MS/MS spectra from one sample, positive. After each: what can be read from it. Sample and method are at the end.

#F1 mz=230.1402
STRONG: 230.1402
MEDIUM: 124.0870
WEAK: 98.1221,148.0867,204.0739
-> Composition C12H16N5+; not identified further. A better scan would help confirm this. Retention time: 8.1 min.

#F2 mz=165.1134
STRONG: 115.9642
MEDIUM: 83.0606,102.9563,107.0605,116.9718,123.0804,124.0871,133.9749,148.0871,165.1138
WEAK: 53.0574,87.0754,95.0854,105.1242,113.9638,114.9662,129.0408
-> Losses from the precursor: NH3 to 148.0871. Fragments: 148.0871 C8H10N3+, 124.0871 C6H10N3+, 107.0605 C6H7N2+. Tentative composition C8H13N4+. Some main peaks are unassigned, so the spectrum may be mixed. Retention time: 8.0 min.

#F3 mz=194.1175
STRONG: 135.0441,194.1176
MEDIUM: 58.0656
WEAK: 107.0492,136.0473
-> Losses from the precursor: C3H9N to 135.0441. Main product ions: 135.0441 C8H7O2+, 107.0492 C7H7O+, 58.0656 C3H8N+. [M]+ of C11H16NO2; best candidate, uncertain: (4-carboxyphenyl)methyl-trimethylazanium, C[N+](C)(C)Cc1ccc(C(=O)O)cc1. Retention time: 8.2 min.
Chance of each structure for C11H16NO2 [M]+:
  58% (4-carboxyphenyl)methyl-trimethylazanium, C[N+](C)(C)Cc1ccc(C(=O)O)cc1
  6% (3-carboxyphenyl)methyl-trimethylazanium, C[N+](C)(C)Cc1cccc(C(=O)O)c1
  36% something else

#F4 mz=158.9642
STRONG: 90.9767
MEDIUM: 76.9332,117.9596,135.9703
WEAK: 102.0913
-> Likely inorganic or metal-containing ion. Retention time: 7.4 min.

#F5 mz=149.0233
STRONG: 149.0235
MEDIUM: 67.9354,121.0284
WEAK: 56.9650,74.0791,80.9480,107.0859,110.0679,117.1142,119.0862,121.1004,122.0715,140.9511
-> Losses from the precursor: CO to 121.0284. Tentative composition C8H5O3+. Retention time: 7.9 min.

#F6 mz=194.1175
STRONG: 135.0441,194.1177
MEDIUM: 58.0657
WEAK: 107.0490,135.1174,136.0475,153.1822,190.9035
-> Losses from the precursor: C3H9N to 135.0441. Main product ions: 135.0441 C8H7O2+, 107.0490 C7H7O+, 58.0657 C3H8N+. [M]+ of C11H16NO2; best candidate, uncertain: (4-carboxyphenyl)methyl-trimethylazanium, C[N+](C)(C)Cc1ccc(C(=O)O)cc1. Retention time: 7.7 min.
Chance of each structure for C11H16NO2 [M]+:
  58% (4-carboxyphenyl)methyl-trimethylazanium, C[N+](C)(C)Cc1ccc(C(=O)O)cc1
  6% (3-carboxyphenyl)methyl-trimethylazanium, C[N+](C)(C)Cc1cccc(C(=O)O)c1
  36% something else

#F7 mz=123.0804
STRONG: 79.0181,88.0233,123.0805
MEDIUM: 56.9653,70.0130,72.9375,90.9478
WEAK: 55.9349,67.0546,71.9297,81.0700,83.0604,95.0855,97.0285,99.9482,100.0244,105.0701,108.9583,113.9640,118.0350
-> Assigned ions: 81.0700 C6H9+, 79.0181 C5H3O+. C8H11O+; most likely C8H10O as [M+H]+. No structure assigned. Retention time: 7.3 min.

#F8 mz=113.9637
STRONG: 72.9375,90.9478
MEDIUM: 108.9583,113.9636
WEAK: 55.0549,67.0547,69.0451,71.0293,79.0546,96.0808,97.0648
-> Likely iron adduct ion: FeC2H4NO+. Retention time: 8.2 min.

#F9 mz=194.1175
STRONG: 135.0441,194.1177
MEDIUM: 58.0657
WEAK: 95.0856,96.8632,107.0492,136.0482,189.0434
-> Losses from the precursor: C3H9N to 135.0441. Main product ions: 135.0441 C8H7O2+, 107.0492 C7H7O+, 58.0657 C3H8N+. [M]+ of C11H16NO2; best candidate, uncertain: (4-carboxyphenyl)methyl-trimethylazanium, C[N+](C)(C)Cc1ccc(C(=O)O)cc1. Retention time: 7.2 min.
Chance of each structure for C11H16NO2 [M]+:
  58% (4-carboxyphenyl)methyl-trimethylazanium, C[N+](C)(C)Cc1ccc(C(=O)O)cc1
  6% (3-carboxyphenyl)methyl-trimethylazanium, C[N+](C)(C)Cc1cccc(C(=O)O)c1
  36% something else

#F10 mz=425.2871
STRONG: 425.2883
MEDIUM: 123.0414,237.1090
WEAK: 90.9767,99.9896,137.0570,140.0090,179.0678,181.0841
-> Tentative composition C22H42NaO6+. A better scan would help confirm this. Retention time: 7.9 min.
Chance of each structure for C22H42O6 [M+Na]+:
  28% Span 40, CCCCCCCCCCCCCCCC(=O)OCC(O)C1OCC(O)C1O
  72% something else

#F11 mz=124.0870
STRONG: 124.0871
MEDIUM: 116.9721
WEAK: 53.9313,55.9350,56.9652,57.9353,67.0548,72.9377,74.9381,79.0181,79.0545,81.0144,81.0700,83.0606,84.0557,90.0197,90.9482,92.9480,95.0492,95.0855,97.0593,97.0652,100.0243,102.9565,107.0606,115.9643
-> Losses from the precursor: NH3 to 107.0606. Peaks explained: 107.0606 C6H7N2+, 84.0557 C3H6N3+, 83.0606 C4H7N2+, 67.0548 C5H7+. Composition C6H10N3+; not identified further. Retention time: 7.8 min.

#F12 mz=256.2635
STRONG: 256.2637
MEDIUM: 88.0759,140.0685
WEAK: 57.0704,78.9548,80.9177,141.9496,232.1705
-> Fragment formulas: 88.0759 C4H10NO+, 57.0704 C4H9+. C16H34NO+; most likely C16H33NO as [M+H]+. No structure assigned. Retention time: 7.5 min.

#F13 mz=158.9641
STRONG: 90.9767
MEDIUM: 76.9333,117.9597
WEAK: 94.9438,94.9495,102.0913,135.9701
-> Likely inorganic or metal-containing ion. Retention time: 7.9 min.

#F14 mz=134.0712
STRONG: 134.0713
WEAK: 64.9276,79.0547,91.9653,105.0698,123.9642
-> Tentative composition C7H8N3+. A better scan would help confirm this. Retention time: 7.8 min.

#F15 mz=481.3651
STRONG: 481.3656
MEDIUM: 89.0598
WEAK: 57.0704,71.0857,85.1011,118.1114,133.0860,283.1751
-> By mass alone: 133.0860 C6H13O3+, 89.0598 C4H9O2+, 85.1011 C6H13+, 71.0857 C5H11+, 57.0704 C4H9+. Candidate ion formulas, none certain: C25H54O6P+ (77% of fragment height). Top candidate: [M+H]+ of C25H53O6P. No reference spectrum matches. Retention time: 7.2 min.

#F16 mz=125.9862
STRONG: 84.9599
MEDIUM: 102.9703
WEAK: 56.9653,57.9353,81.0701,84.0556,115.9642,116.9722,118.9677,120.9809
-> Likely inorganic or metal-containing ion. Retention time: 7.2 min.

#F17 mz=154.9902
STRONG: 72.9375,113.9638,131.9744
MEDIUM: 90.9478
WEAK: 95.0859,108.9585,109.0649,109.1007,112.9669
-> Likely inorganic or metal-containing ion. Retention time: 7.7 min.

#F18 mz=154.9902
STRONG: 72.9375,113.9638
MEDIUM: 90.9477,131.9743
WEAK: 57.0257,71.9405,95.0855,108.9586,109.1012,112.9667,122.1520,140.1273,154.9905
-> Likely inorganic or metal-containing ion. Retention time: 7.1 min.

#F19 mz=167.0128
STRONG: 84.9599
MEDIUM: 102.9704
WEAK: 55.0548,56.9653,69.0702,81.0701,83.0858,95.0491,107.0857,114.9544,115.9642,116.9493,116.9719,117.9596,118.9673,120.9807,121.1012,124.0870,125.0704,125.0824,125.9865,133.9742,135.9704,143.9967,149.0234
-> Likely inorganic or metal-containing ion. Retention time: 7.1 min.

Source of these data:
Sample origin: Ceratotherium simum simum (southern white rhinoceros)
MS platform: Q Exactive
Preparation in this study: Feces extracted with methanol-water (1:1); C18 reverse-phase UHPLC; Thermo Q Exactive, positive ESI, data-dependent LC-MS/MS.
Run details: health: healthy; extract: methanol-water (1:1); setting: zoo; latitude and longitude as deposited: 32.88 N, 117.23 W; sex: female; material: feces; method: C18 reverse phase, positive ESI, Q Exactive
Dataset: SD Zoo - Rhino fecal samples 2019
